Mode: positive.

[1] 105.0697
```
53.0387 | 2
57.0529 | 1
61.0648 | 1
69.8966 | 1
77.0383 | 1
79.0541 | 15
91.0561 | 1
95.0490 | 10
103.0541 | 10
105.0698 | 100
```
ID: Ion formula C8H9+; adduct and structure open. Retention 18.3 min.

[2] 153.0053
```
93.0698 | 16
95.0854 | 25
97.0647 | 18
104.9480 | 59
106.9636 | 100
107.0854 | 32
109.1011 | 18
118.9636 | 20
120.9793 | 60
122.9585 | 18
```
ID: Likely inorganic or metal-containing ion. This scan alone may not settle the call. (p = 0.78). Retention 18.5 min.

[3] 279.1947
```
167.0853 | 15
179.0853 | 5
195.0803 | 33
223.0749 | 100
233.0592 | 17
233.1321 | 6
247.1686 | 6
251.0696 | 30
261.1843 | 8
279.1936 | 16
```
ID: Ion formula C17H27O3+; adduct and structure open. Some main peaks are unassigned, so the spectrum may be mixed. Retention 18.3 min.

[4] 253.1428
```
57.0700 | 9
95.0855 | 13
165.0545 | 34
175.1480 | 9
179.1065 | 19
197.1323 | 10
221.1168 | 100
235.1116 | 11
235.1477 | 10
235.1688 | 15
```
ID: Likely formula C14H20O4 ([M+H]+, ion C14H21O4+). (p = 0.82). Retention 18.4 min.
Peak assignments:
221.1168: C13H17O3+ (CH4O lost)
179.1065: C11H15O2+ (C3H6O2 lost)
175.1480: C13H19+ (CH2O4 lost)
165.0545: C9H9O3+ (C5H12O lost)
95.0855: C7H11+
57.0700: C4H9+

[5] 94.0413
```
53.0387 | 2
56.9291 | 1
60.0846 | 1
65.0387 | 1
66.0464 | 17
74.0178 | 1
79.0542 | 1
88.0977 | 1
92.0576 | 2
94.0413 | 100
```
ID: Losses from the precursor: CO to 66.0464. Low-mass fragments fit 65.0387 C5H5+, 53.0387 C4H5+. No formula scored well. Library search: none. Retention 18.2 min.

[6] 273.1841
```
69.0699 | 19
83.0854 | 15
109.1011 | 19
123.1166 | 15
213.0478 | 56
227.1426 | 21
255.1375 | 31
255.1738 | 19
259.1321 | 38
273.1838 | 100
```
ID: Ion formula C18H25O2+; adduct and structure open. This scan alone may not settle the call. (p = 0.97). Retention 18.1 min.
Peak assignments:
273.1838: C18H25O2+ (precursor)
255.1738: C18H23O+ (H2O lost)
227.1426: C16H19O+ (C2H6O lost)
123.1166: C9H15+
109.1011: C8H13+
83.0854: C6H11+
69.0699: C5H9+

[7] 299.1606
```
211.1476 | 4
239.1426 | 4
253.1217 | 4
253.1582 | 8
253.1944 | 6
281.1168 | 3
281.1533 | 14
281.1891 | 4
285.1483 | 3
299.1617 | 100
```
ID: Ion formula C17H24NaO3+; adduct and structure open. Another ion of the same compound would help confirm this. Retention 18.4 min.

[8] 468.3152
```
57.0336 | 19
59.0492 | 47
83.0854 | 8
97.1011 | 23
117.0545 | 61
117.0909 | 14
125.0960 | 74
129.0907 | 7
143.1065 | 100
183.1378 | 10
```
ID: Likely formula C22H42O9 ([M+NH4]+, ion C22H46NO9+). (p = 0.79). Retention 18.1 min.
Peak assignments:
183.1378: C11H19O2+
143.1065: C8H15O2+
129.0907: C7H13O2+
125.0960: C8H13O+
117.0909: C6H13O2+
117.0545: C5H9O3+
97.1011: C7H13+
83.0854: C6H11+
59.0492: C3H7O+
57.0336: C3H5O+

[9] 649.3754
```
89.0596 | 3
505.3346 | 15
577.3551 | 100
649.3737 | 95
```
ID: Likely formula C30H58O13 ([M+Na]+, ion C30H58NaO13+). Likely class: Carboxylic acids and derivatives. (p = 0.84). Retention 18.2 min.
Possible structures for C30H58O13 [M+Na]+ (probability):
CCCCCCCCC(=O)OCCOCCOCCOCCOCCOCCOCCOCCOCCOCCC(=O)O, p=12%
none of these, p=88%

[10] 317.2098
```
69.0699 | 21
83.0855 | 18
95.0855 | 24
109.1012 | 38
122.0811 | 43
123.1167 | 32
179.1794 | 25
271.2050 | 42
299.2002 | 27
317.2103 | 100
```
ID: Tentative composition C20H29O3+. (p = 0.88). Retention 18.2 min.
Possible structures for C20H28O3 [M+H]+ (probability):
CC(C)(O)c1ccc2c(c1)CCC1C(C)(C(=O)O)CCCC21C, p=21%
12-hydroxy-kaura-9(11),16-dien-18-oic acid, C=C1CC23CCC4C(C)(C(=O)O)CCCC4(C)C2=CC(O)C1C3, p=12%
CC1(C(=O)O)CCCC2(C)C3=CCC4CC3(C=C4CO)CCC12, p=3%
none of these, p=64%
Peak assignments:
317.2103: C20H29O3+ (precursor)
299.2002: C20H27O2+ (H2O lost)
271.2050: C19H27O+ (CH2O2 lost)
179.1794: C13H23+
123.1167: C9H15+
109.1012: C8H13+
95.0855: C7H11+
83.0855: C6H11+
69.0699: C5H9+

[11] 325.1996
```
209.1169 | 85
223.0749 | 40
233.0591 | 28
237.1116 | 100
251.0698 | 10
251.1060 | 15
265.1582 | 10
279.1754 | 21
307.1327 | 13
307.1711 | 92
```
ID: Tentative composition C18H29O5+. This scan alone may not settle the call. Retention 18.3 min.

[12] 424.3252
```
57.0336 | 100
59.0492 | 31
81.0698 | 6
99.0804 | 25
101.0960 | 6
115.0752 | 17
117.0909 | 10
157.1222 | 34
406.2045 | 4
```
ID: [M+NH4]+ of C21H42O7; best candidate, uncertain: C=CCOCC(C)OCC(C)OCC(C)OCC(C)OCC(C)OCC(C)O. Likely class: Organooxygen compounds. (p = 0.60). Retention 18.1 min.
Possible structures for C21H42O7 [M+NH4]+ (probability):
C=CCOCC(C)OCC(C)OCC(C)OCC(C)OCC(C)OCC(C)O, p=60%
C=CCOC(C)COC(C)COC(C)COC(C)COC(C)COC(C)CO (in silico), p=3%
none of these, p=37%
Peak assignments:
157.1222: C9H17O2+
117.0909: C6H13O2+
115.0752: C6H11O2+
101.0960: C6H13O+
99.0804: C6H11O+
81.0698: C6H9+
59.0492: C3H7O+
57.0336: C3H5O+

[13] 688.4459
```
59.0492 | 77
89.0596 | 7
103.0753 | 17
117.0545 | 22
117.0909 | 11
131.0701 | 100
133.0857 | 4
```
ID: Likely formula C32H62O14 ([M+NH4]+, ion C32H66NO14+). Likely class: Carboxylic acids and derivatives. (p = 0.89). Retention 18.3 min.
Peak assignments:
133.0857: C6H13O3+
131.0701: C6H11O3+
117.0909: C6H13O2+
117.0545: C5H9O3+
103.0753: C5H11O2+
89.0596: C4H9O2+
59.0492: C3H7O+

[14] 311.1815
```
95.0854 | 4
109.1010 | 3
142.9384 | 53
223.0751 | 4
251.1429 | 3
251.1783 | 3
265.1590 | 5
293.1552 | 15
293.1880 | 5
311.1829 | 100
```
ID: Low-mass fragments fit 109.1010 C8H13+, 95.0854 C7H11+. No formula scored well. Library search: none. Retention 18.3 min.

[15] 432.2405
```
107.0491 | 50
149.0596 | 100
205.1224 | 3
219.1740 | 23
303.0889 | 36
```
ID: Tentative composition C21H38NO6S+. (p = 0.66). Retention 18.3 min.
Possible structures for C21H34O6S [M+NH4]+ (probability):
CC(C)(C)c1cc(CCC(=O)OCCCCS(=O)(=O)O)cc(C(C)(C)C)c1O (in silico), p=16%
none of these, p=84%
Peak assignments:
303.0889: C13H19O6S+
219.1740: C15H23O+
149.0596: C9H9O2+
107.0491: C7H7O+

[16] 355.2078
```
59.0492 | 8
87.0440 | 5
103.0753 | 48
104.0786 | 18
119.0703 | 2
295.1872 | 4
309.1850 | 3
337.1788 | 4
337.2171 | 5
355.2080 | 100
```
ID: Low-mass fragments fit 119.0703 C5H11O3+, 87.0440 C4H7O2+, 59.0492 C3H7O+. No formula scored well. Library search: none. Retention 18.5 min.

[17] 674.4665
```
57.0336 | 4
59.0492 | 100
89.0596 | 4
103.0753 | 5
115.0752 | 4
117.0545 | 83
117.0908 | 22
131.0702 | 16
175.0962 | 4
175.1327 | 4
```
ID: Tentative composition C32H68NO13+. (p = 0.67). Retention 18.4 min.
Possible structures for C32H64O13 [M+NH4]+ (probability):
CC(O)COC(C)COC(C)COC(C)COC(C)COC(C)COC(C)COC(C)COC(C)COC(C)COCC(=O)O (in silico), p=13%
none of these, p=87%
Peak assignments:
131.0702: C6H11O3+
117.0908: C6H13O2+
117.0545: C5H9O3+
103.0753: C5H11O2+
59.0492: C3H7O+
57.0336: C3H5O+

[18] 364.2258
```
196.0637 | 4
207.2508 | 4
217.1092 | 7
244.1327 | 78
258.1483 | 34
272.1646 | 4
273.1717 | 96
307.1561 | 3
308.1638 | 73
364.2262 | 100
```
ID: Likely formula C24H29NO2 ([M+H]+, ion C24H30NO2+). (p = 0.76). Retention 18.2 min.
Peak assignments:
364.2262: C24H30NO2+ (precursor)
308.1638: C20H22NO2+ (C4H8 lost)
273.1717: C17H23NO2+•
272.1646: C17H22NO2+ (C7H8 lost)
258.1483: C16H20NO2+
244.1327: C15H18NO2+

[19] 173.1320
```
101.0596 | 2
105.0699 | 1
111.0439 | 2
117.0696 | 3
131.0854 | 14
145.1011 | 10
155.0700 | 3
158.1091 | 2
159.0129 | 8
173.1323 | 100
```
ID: Tentative composition C13H17+. (p = 0.59). Retention 18.4 min.
Possible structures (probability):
1,1,6-Trimethyl-1,2-dihydronaphthalene, Cc1ccc2c(c1)C=CCC2(C)C as [M+H]+, p=9%
4,6,7-trimethyl-1,2,3,4-tetrahydronaphthalen-1-ol, Cc1cc2c(cc1C)C(O)CCC2C as [M+H-H2O]+, p=4%
none of these, p=87%
Peak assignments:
173.1323: C13H17+ (precursor)
158.1091: C12H14+•
145.1011: C11H13+ (C2H4 lost)
131.0854: C10H11+ (C3H6 lost)
117.0696: C9H9+ (C4H8 lost)
105.0699: C8H9+ (C5H8 lost)

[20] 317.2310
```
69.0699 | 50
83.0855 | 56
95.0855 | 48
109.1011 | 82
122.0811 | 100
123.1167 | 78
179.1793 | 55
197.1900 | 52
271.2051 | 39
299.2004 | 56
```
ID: Low-mass fragments fit 123.1167 C9H15+, 109.1011 C8H13+, 95.0855 C7H11+, 83.0855 C6H11+, 69.0699 C5H9+. No formula scored well. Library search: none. Retention 18.2 min.

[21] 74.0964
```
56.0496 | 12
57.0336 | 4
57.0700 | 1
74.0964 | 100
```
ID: Tentative composition C4H12N+. Retention 18.2 min.

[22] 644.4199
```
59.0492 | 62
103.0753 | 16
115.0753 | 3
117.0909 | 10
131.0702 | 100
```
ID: Likely formula C30H58O13 ([M+NH4]+, ion C30H62NO13+). (p = 0.89). Retention 18.1 min.
Peak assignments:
131.0702: C6H11O3+
117.0909: C6H13O2+
103.0753: C5H11O2+
59.0492: C3H7O+

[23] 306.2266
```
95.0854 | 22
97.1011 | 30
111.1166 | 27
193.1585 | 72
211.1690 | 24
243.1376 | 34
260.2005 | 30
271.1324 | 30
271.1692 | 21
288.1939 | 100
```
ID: Tentative composition C15H32NO5+. This spectrum alone may not be enough to confirm it. (p = 0.55). Retention 18.2 min.
Peak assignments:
211.1690: C13H23O2+ (C2H9NO3 lost)
193.1585: C13H21O+
111.1166: C8H15+
97.1011: C7H13+
95.0854: C7H11+

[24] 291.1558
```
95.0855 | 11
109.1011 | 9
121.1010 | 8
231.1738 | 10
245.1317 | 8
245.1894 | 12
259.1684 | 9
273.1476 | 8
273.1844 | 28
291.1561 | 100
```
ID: Likely formula C15H24O4 ([M+Na]+, ion C15H24NaO4+). (p = 0.95). Retention 18.3 min.
Peak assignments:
291.1561: C15H24NaO4+ (precursor)
273.1476: C15H22NaO3+ (H2O lost)
121.1010: C9H13+
109.1011: C8H13+
95.0855: C7H11+

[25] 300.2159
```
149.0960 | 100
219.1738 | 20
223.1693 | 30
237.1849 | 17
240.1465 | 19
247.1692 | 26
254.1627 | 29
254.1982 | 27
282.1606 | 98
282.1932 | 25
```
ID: Ion formula C16H30NO4+; adduct and structure open. This scan alone may not settle the call. Retention 18.1 min.

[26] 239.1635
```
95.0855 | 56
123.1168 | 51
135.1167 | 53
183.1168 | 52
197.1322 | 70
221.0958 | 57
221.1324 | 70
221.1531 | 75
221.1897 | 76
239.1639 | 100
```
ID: Ion formula C14H23O3+; adduct and structure open. (p = 0.98). Retention 18.3 min.
Peak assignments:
239.1639: C14H23O3+ (precursor)
221.1531: C14H21O2+ (H2O lost)
135.1167: C10H15+
123.1168: C9H15+
95.0855: C7H11+

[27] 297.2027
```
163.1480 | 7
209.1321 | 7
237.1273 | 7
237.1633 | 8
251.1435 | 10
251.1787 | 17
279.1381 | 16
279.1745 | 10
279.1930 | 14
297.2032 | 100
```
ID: Losses from the precursor: H2O to 279.1930. No formula scored well. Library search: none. Retention 18.3 min.

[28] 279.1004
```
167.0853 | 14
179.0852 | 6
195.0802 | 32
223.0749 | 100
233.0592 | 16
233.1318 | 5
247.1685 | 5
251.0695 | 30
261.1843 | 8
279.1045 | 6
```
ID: Likely formula C18H14O3 ([M+H]+, ion C18H15O3+). (p = 0.80). Retention 18.3 min.
Possible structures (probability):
2-ethoxy-3-phenylnaphthalene-1,4-dione, CCOC1=C(c2ccccc2)C(=O)c2ccccc2C1=O as [M+H]+, p=49%
2-ethoxy-6-phenylnaphthalene-1,4-dione, CCOC1=CC(=O)c2cc(-c3ccccc3)ccc2C1=O as [M+H]+, p=7%
ethyl 2-[3-(2-hydroxyphenyl)prop-2-enoyl]benzoate, CCOC(=O)c1ccccc1C(=O)C=Cc1ccccc1O as [M+H-H2O]+, p=4%
CCOC1=C(c2ccccc2)C(=O)C(=O)c2ccccc21 as [M+H]+ (in silico), p=3%
none of these, p=37%
Peak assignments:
279.1045: C18H15O3+ (precursor)
251.0695: C16H11O3+ (C2H4 lost)
233.0592: C16H9O2+ (C2H6O lost)
223.0749: C15H11O2+ (C3H4O lost)
195.0802: C14H11O+ (C4H4O2 lost)
179.0852: C14H11+
167.0853: C13H11+

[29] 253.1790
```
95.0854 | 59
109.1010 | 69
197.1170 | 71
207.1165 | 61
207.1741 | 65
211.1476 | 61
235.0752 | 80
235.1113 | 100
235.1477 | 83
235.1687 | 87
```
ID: Ion formula C15H25O3+; adduct and structure open. (p = 0.99). Retention 18.3 min.
Peak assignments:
235.1687: C15H23O2+ (H2O lost)
207.1741: C14H23O+ (CH2O2 lost)
197.1170: C11H17O3+ (C4H8 lost)
109.1010: C8H13+
95.0854: C7H11+

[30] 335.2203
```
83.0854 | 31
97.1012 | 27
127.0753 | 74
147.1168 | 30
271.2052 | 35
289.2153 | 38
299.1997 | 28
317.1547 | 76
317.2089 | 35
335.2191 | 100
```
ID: Likely formula C20H30O4 ([M+H]+, ion C20H31O4+). (p = 0.72). Retention 18.2 min.
Peak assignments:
335.2191: C20H31O4+ (precursor)
317.2089: C20H29O3+ (H2O lost)
299.1997: C20H27O2+ (2 H2O lost)
289.2153: C19H29O2+ (CH2O2 lost)
271.2052: C19H27O+ (CH2O2 + H2O lost)
147.1168: C11H15+
127.0753: C7H11O2+
97.1012: C7H13+
83.0854: C6H11+

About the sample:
Instrument: Q Exactive HF
Material: river surface water
Extract: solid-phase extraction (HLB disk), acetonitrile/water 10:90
Method: LC-HRMS Q Exactive HF, positive mode
Setting: river, Luxembourg monitoring
Title: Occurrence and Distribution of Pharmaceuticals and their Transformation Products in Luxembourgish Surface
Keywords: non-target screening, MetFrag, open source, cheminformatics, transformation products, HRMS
